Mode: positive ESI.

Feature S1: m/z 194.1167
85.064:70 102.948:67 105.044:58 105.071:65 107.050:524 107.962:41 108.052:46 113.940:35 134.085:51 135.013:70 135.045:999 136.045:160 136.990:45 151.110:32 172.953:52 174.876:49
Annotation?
The ion is C11H16NO2+. A better scan would help confirm this. RT 5.0 min.
Annotated peaks: 135.045: C8H7O2+; 107.050: C7H7O+; 105.071: C8H9+
Possible structures (probability): 0.11 (4-carboxyphenyl)methyl-trimethylazanium, C[N+](C)(C)Cc1ccc(C(=O)O)cc1 as [M]+; 0.03 2-phenyl-2-(trimethylazaniumyl)acetate, C[N+](C)(C)C(C(=O)[O-])c1ccccc1 as [M+H]+; 0.03 C[N+](C)(C)CC(=O)c1ccc(O)cc1 as [M]+ (in silico); 0.83 none of these

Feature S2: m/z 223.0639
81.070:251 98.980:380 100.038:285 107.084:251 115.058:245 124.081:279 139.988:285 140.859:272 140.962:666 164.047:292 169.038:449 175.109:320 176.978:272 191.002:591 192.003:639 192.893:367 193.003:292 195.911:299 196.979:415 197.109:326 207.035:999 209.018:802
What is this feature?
Tentative composition C9H19S3+. A better scan would help confirm this. Much of the strong signal is not assigned to this ion. RT 4.6 min.

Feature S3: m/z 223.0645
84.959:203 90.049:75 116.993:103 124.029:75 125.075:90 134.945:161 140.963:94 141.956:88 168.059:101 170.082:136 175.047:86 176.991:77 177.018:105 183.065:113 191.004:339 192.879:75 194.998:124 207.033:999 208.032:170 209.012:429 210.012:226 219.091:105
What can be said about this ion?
Tentative composition C9H19S3+. A better scan would help confirm this. Much of the strong signal is not assigned to this ion. RT 4.5 min.

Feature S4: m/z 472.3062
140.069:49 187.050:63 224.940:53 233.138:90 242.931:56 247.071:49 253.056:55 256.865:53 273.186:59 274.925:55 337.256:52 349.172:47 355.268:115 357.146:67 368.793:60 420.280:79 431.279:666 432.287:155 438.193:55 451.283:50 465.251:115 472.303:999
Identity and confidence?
Tentative composition C26H43NNaO5+. A better scan would help confirm this. RT 5.0 min.
Annotated peaks: 472.303: C26H43NNaO5+ (precursor); 337.256: C24H33O+; 273.186: C18H25O2+; 140.069: C5H11NNaO2+
Possible structures for C26H43NO5 [M+Na]+ (probability): 0.18 glycodeoxycholic acid, CC(CCC(=O)NCC(=O)O)C1CCC2C3CCC4CC(O)CCC4(C)C3CC(O)C12C; 0.04 CC(CCC(=O)O)C1CCC2C3CCC4CC(OC(=O)CN)CCC4(C)C3CC(O)C12C; 0.78 none of these

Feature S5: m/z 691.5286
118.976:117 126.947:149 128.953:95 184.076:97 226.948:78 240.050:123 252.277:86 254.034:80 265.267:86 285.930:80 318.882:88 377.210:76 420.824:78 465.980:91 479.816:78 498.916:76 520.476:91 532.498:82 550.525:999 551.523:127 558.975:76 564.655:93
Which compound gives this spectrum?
Likely inorganic or metal-containing ion. RT 5.8 min.

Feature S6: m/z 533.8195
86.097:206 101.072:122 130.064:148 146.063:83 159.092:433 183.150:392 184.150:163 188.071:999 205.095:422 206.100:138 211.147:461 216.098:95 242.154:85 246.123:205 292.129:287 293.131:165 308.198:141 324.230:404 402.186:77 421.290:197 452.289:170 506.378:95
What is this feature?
Small ions: 159.092 C10H11N2+, 101.072 C4H9N2O+, 86.097 C5H12N+. Commonly read as 159.092 (tryptophan immonium), 86.097 (leucine or isoleucine immonium), though other structures fit. RT 3.7 min.

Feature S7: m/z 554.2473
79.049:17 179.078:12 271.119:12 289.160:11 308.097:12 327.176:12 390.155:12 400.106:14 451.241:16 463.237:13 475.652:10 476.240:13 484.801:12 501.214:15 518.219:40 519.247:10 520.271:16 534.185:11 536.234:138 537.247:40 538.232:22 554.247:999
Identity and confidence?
Unassigned. RT 4.0 min.

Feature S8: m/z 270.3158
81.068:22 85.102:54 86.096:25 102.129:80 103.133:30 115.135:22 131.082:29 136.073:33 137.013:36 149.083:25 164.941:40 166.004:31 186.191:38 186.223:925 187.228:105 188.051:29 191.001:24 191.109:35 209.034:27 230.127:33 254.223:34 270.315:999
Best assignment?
The ion is C18H40N+. A better scan would help confirm this. RT 5.2 min.
Annotated peaks: 270.315: C18H40N+ (precursor); 186.223: C12H28N+; 102.129: C6H16N+; 85.102: C6H13+

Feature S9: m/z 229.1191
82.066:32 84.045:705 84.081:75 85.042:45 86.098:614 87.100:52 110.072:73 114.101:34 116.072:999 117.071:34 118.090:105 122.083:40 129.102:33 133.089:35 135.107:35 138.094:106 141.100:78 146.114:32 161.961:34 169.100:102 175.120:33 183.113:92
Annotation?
The ion is C10H17N2O4+. Class: Carboxylic acids and derivatives. A better scan would help confirm this. RT 2.2 min.
Annotated peaks: 183.113: C9H15N2O2+; 116.072: C5H10NO2+; 84.081: C5H10N+; 84.045: C4H6NO+
Possible structures for C10H16N2O4 [M+H]+ (probability): 0.17 3-(3,6-dioxo-5-propan-2-ylpiperazin-2-yl)propanoic acid, CC(C)C1NC(=O)C(CCC(=O)O)NC1=O; 0.12 Pyroglutamylvaline, CC(C)C(NC(=O)C1CCC(=O)N1)C(=O)O; 0.71 none of these

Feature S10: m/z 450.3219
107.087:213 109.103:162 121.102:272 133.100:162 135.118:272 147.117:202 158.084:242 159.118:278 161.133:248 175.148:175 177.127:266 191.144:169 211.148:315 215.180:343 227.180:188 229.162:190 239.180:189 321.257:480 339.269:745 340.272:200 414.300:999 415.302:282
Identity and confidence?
Likely Glycoursodeoxycholic acid, CC(CCC(=O)NCC(=O)O)C1CCC2C3C(O)CC4CC(O)CCC4(C)C3CCC12C (C26H43NO5, [M+H]+). Class: Steroids and steroid derivatives. RT 5.1 min.
Annotated peaks: 414.300: C26H40NO3+; 339.269: C24H35O+; 239.180: C18H23+; 227.180: C17H23+; 215.180: C16H23+; 211.148: C16H19+; 191.144: C13H19O+; 177.127: C12H17O+; 161.133: C12H17+; 159.118: C12H15+; 147.117: C11H15+; 135.118: C10H15+; 121.102: C9H13+; 109.103: C8H13+; 107.087: C8H11+
Possible structures for C26H43NO5 [M+H]+ (probability): 0.80 Glycoursodeoxycholic acid, CC(CCC(=O)NCC(=O)O)C1CCC2C3C(O)CC4CC(O)CCC4(C)C3CCC12C; 0.03 glycodeoxycholic acid, CC(CCC(=O)NCC(=O)O)C1CCC2C3CCC4CC(O)CCC4(C)C3CC(O)C12C; 0.17 none of these

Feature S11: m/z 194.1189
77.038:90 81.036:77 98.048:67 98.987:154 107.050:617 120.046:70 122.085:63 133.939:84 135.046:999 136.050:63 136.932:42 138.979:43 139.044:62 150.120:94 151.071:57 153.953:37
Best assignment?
The ion is C11H16NO2+. A better scan would help confirm this. Much of the strong signal is not assigned to this ion. RT 5.6 min.

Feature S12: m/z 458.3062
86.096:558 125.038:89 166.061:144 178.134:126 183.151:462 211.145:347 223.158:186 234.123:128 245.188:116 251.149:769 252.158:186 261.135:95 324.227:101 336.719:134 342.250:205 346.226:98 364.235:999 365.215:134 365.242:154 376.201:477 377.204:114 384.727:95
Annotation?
Small ions: 86.096 C5H12N+. Commonly read as 86.096 (leucine or isoleucine immonium), though other structures fit. RT 3.4 min.

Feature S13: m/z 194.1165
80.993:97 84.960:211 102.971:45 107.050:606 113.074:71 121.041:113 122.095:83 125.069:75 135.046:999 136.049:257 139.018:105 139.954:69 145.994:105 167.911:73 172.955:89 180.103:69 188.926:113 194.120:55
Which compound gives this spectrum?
The ion is C11H16NO2+. A better scan would help confirm this. Much of the strong signal is not assigned to this ion. RT 4.3 min.

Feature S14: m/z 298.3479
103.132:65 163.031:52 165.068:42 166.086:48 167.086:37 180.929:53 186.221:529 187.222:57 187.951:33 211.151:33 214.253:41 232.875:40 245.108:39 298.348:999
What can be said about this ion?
The ion is C20H44N+. A better scan would help confirm this. RT 5.8 min.
Annotated peaks: 298.348: C20H44N+ (precursor); 214.253: C14H32N+; 186.221: C12H28N+

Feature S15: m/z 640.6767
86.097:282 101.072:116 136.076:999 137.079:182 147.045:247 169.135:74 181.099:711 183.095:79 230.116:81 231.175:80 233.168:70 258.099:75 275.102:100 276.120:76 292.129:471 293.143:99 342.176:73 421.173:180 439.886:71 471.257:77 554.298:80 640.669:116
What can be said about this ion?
Small ions: 169.135 C9H17N2O+, 101.072 C4H9N2O+, 86.097 C5H12N+. Commonly read as 86.097 (leucine or isoleucine immonium), though other structures fit. RT 3.4 min.

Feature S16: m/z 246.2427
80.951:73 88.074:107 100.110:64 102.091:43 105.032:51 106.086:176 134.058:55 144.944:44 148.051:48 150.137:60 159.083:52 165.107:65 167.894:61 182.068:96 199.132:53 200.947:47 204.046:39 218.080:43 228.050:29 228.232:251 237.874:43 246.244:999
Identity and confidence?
The ion is C14H32NO2+. RT 3.6 min.

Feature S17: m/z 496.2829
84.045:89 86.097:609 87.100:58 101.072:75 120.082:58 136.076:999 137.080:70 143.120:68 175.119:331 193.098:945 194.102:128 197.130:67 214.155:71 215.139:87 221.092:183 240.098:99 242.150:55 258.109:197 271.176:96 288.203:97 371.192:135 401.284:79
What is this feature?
Small ions: 120.082 C8H10N+, 101.072 C4H9N2O+, 86.097 C5H12N+, 84.045 C4H6NO+. Commonly read as 86.097 (leucine or isoleucine immonium), though other structures fit. RT 2.7 min.

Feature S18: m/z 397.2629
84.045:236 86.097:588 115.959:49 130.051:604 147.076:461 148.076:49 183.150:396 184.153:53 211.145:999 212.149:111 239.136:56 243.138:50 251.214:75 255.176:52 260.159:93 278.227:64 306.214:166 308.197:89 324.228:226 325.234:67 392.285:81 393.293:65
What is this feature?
Small ions: 130.051 C5H8NO3+, 86.097 C5H12N+, 84.045 C4H6NO+. Commonly read as 86.097 (leucine or isoleucine immonium), 84.045 (glutamate or glutamine fragment), though other structures fit. RT 3.2 min.

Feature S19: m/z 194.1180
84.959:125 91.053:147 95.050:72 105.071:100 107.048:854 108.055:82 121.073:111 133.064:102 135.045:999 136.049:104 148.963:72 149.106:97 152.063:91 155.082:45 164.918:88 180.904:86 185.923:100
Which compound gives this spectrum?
The ion is C11H16NO2+. A better scan would help confirm this. RT 5.6 min.

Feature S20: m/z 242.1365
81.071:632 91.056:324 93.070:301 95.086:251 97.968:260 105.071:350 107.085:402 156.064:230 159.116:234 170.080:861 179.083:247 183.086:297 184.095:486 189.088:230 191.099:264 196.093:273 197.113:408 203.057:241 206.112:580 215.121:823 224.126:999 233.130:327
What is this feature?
Not annotated. RT 4.9 min.

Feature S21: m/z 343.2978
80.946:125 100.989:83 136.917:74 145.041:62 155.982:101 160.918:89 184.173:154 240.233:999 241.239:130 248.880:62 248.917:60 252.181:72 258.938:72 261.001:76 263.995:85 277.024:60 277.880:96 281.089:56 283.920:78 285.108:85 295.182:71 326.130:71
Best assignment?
The ion is C19H39N2O3+. Class: Carboxylic acids and derivatives. A better scan would help confirm this. RT 4.6 min.
Annotated peaks: 240.233: C15H30NO+

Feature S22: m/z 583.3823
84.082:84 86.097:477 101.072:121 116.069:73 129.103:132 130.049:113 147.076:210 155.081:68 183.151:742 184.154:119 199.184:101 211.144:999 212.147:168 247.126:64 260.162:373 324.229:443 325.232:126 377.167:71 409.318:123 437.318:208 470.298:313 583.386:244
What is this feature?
Tentatively CC(C)CC(N)C(=O)N1CCCC1C(=O)NC(CC(C)C)C(=O)NC(CC(C)C)C(=O)NC(CCC(N)=O)C(=O)O or a related isomer (C28H50N6O7, [M+H]+). Class: Polypeptides. RT 2.7 min.
Annotated peaks: 583.386: C28H51N6O7+ (precursor); 470.298: C22H40N5O6+; 324.229: C17H30N3O3+; 260.162: C11H22N3O4+; 211.144: C11H19N2O2+; 183.151: C10H19N2O+; 129.103: C6H13N2O+; 101.072: C4H9N2O+; 86.097: C5H12N+
Possible structures for C28H50N6O7 [M+H]+ (probability): 0.10 CC(C)CC(N)C(=O)N1CCCC1C(=O)NC(CC(C)C)C(=O)NC(CC(C)C)C(=O)NC(CCC(N)=O)C(=O)O; 0.90 none of these

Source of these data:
Organism or sample type: Prevotella nigrescens
MS platform: maXis
Medium: fecal culture medium with bile salts
Strain: Prevotella nigrescens CC14M
Extract: methanol
Material: bacterial culture
Method: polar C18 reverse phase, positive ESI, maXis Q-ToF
Time: 72 h anaerobic incubation
Data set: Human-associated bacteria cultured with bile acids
